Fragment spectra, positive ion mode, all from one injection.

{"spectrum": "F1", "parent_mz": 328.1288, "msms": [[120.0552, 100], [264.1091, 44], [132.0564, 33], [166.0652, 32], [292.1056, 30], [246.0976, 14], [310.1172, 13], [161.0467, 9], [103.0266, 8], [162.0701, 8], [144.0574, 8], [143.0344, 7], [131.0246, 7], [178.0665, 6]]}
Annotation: Neutral losses: H2O to 310.1172. By mass alone: 120.0552 C6H6N3+. Eluted at 34 s.

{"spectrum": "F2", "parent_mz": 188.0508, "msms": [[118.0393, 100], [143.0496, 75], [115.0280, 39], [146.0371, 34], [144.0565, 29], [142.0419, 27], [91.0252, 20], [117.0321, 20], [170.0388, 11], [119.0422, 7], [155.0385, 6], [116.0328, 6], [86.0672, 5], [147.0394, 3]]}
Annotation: Neutral losses: H2O to 170.0388. Eluted at 36 s.

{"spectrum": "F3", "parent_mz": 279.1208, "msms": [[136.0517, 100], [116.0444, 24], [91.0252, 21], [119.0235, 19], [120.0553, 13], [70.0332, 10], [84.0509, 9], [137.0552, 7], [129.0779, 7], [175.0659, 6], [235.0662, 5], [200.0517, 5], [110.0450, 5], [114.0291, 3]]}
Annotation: By mass alone: 120.0553 C6H6N3+. Tentative formulas, best first: C11H15N6O3+ 0.32. Eluted at 40 s.

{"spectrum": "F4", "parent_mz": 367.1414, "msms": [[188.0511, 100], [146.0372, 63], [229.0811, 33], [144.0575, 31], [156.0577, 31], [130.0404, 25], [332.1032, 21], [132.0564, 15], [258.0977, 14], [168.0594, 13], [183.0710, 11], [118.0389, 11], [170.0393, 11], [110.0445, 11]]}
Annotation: Neutral losses: H2O + NH3 to 332.1032. Eluted at 52 s.

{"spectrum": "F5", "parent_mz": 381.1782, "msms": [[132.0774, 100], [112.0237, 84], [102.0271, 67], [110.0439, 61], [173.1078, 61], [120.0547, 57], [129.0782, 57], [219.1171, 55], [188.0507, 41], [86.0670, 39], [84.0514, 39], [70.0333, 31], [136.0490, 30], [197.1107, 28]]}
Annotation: Unassigned. Eluted at 68 s.

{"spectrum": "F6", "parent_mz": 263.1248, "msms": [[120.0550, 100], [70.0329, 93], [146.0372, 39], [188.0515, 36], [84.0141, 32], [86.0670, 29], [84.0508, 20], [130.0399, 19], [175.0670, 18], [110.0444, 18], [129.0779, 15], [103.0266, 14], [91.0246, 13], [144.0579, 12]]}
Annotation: By mass alone: 130.0399 C7H4N3+, 120.0550 C6H6N3+. Eluted at 72 s.

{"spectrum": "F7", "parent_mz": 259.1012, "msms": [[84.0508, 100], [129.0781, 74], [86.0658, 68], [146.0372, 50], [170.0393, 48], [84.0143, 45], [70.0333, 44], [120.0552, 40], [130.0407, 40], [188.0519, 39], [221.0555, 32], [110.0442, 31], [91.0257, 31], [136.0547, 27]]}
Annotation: By mass alone: 120.0552 C6H6N3+. Eluted at 76 s.

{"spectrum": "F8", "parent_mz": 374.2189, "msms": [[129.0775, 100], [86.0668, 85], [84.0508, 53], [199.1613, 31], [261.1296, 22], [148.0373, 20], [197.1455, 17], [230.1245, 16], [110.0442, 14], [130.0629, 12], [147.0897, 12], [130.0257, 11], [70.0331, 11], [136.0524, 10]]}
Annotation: No annotation. Eluted at 77 s.

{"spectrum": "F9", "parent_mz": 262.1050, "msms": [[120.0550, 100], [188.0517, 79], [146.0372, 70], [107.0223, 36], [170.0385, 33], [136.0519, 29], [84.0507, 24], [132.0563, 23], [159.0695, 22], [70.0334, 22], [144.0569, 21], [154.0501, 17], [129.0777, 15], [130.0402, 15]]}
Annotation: By mass alone: 154.0501 C7H8NO3+, 120.0550 C6H6N3+. Eluted at 89 s.

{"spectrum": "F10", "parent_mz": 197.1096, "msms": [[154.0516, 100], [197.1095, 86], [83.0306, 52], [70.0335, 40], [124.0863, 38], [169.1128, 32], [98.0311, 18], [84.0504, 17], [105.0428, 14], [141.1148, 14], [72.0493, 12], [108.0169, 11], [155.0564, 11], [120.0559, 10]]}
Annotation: Not annotated. Eluted at 91 s.

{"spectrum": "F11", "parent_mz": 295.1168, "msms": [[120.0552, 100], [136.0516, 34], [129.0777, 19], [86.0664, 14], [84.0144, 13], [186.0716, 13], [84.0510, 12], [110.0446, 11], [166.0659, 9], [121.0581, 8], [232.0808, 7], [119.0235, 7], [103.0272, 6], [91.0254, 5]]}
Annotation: By mass alone: 166.0659 C12H8N+, 120.0552 C6H6N3+. Eluted at 94 s.

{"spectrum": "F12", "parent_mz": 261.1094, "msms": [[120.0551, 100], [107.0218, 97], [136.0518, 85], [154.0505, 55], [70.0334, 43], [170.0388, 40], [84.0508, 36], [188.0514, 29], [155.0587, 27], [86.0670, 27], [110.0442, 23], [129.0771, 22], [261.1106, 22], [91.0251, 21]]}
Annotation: By mass alone: 154.0505 C7H8NO3+, 120.0551 C6H6N3+. Eluted at 99 s.

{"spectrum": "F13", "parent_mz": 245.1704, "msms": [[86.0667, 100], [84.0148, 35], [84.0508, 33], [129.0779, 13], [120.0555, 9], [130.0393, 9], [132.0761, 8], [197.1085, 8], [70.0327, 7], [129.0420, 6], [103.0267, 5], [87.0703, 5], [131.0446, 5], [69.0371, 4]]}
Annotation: Not annotated. Eluted at 108 s.

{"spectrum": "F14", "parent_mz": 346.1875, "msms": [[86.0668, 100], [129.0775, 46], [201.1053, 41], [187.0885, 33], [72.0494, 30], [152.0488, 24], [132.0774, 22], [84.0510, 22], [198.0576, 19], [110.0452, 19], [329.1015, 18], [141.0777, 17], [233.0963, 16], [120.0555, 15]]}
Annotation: By mass alone: 120.0555 C6H6N3+. Eluted at 118 s.

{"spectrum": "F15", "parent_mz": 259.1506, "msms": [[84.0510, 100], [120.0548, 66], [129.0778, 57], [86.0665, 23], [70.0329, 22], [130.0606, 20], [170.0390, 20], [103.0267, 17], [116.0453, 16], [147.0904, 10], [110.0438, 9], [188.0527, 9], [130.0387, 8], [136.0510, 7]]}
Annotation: By mass alone: 120.0548 C6H6N3+. Eluted at 123 s.

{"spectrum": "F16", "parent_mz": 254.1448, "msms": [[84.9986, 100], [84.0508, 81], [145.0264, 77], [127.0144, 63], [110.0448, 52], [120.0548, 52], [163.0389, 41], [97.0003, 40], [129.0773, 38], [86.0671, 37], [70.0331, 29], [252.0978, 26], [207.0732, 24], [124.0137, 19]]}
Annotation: Unknown. Eluted at 136 s.

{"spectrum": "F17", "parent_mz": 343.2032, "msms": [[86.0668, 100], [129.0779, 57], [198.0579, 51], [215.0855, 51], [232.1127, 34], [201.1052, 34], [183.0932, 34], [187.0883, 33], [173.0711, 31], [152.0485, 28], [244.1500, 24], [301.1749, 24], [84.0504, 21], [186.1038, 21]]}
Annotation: Not annotated. Eluted at 138 s.

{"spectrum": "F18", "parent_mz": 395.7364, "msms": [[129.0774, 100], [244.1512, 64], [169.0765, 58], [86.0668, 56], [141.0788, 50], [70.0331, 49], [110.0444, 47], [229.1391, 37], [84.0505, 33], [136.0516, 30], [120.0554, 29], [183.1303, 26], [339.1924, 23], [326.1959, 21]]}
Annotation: By mass alone: 120.0554 C6H6N3+. Eluted at 144 s.

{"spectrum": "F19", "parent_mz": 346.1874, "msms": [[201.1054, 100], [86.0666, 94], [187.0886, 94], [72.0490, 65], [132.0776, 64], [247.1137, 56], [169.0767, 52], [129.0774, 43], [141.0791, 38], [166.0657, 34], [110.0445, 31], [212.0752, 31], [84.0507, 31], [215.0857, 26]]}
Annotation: No annotation. Eluted at 146 s.

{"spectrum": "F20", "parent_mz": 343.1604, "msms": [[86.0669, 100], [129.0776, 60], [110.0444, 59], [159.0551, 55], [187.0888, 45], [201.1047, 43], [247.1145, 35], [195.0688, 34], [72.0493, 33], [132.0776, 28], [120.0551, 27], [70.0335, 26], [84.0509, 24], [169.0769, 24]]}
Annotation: By mass alone: 120.0551 C6H6N3+. Eluted at 147 s.

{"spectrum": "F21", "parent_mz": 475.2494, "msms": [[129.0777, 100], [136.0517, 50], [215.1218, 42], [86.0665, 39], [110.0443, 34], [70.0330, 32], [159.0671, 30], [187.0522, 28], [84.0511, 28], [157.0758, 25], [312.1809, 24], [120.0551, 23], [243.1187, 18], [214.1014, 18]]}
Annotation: By mass alone: 157.0758 C10H9N2+, 120.0551 C6H6N3+. Eluted at 154 s.

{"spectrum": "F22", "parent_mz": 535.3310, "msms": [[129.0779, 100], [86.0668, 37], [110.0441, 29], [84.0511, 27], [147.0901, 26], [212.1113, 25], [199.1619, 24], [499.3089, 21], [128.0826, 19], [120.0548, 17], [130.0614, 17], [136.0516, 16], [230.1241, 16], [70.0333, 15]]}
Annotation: Neutral losses: 2 H2O to 499.3089. By mass alone: 120.0548 C6H6N3+. Eluted at 159 s.

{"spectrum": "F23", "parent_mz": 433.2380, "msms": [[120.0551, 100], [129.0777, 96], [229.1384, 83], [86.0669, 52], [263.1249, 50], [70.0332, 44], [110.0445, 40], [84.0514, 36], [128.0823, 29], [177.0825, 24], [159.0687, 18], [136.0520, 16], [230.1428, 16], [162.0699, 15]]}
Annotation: By mass alone: 120.0551 C6H6N3+. Eluted at 183 s.

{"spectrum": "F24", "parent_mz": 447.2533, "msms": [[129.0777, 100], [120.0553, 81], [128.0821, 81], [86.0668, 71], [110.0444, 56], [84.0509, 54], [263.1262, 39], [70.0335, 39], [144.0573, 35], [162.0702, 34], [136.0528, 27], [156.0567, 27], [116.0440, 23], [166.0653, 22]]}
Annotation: By mass alone: 120.0553 C6H6N3+. Eluted at 187 s.

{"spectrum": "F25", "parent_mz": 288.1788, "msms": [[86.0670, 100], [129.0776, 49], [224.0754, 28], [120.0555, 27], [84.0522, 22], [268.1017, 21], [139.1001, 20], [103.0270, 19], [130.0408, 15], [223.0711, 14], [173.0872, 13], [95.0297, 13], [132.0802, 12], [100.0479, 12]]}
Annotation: By mass alone: 132.0802 C9H10N+, 120.0555 C6H6N3+. Eluted at 189 s.

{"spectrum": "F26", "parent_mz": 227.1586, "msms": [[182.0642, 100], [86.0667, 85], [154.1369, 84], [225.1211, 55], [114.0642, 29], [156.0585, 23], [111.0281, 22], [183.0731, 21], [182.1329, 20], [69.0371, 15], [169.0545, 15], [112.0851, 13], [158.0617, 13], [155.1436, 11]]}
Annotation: Not annotated. Eluted at 197 s.

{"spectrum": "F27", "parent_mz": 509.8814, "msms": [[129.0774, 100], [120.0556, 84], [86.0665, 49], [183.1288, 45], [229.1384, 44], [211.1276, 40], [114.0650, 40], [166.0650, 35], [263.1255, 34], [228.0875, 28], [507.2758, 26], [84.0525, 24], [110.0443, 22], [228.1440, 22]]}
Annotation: By mass alone: 120.0556 C6H6N3+. Eluted at 202 s.

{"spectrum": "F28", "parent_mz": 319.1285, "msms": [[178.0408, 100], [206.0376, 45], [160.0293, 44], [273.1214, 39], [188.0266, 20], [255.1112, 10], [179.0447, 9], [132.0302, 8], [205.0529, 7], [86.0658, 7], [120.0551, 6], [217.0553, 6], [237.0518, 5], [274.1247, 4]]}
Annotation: Neutral losses: CH2O2 to 273.1214. By mass alone: 120.0551 C6H6N3+. Eluted at 205 s.

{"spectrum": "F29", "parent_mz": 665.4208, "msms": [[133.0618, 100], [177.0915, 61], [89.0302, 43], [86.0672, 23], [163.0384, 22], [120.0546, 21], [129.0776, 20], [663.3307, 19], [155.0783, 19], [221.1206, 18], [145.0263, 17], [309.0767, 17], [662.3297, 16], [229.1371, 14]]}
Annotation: No annotation. Eluted at 208 s.

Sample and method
Mass spectrometer: impact HD
Extract: 50% methanol in water
Run type: medium control
Method: C18 reversed phase, positive ESI, Q-TOF (impact HD)
Medium: ISP2 agar
Study: Amycolatopsis sp AA4 - small dataset
Accession: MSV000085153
